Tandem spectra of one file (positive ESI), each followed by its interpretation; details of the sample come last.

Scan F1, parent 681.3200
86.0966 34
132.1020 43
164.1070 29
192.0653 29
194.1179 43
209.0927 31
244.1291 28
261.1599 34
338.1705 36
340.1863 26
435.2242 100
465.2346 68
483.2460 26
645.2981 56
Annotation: Neutral losses: 2 H2O to 645.2981. Fragments with one fitting formula: 86.0966 C5H12N+. Possible markers: 86.0966 (leucine or isoleucine immonium). Candidate ion formulas, none certain: C37H49N2O8S+ (100% of fragment height). Observed at 49 s.

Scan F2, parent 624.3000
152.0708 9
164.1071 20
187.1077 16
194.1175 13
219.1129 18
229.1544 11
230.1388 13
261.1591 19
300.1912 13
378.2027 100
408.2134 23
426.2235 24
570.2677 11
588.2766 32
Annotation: Neutral losses: 3 H2O to 570.2677. Fragments with one fitting formula: 152.0708 C8H10NO2+. Observed at 63 s.

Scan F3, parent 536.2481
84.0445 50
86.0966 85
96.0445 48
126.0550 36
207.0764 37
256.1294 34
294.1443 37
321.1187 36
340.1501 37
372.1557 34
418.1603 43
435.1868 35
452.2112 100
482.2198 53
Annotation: Fragments with one fitting formula: 86.0966 C5H12N+, 84.0445 C4H6NO+. Possible markers: 86.0966 (leucine or isoleucine immonium), 84.0445 (glutamate or glutamine fragment). Observed at 43 s.

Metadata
Sample origin: Zea mays
Instrument: Q-Exactive
Preparation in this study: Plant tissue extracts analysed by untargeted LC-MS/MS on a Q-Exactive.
Time: time point T4
Material: seed
Treatment: uninoculated control
Data set: Corn Time Laps II
Accession: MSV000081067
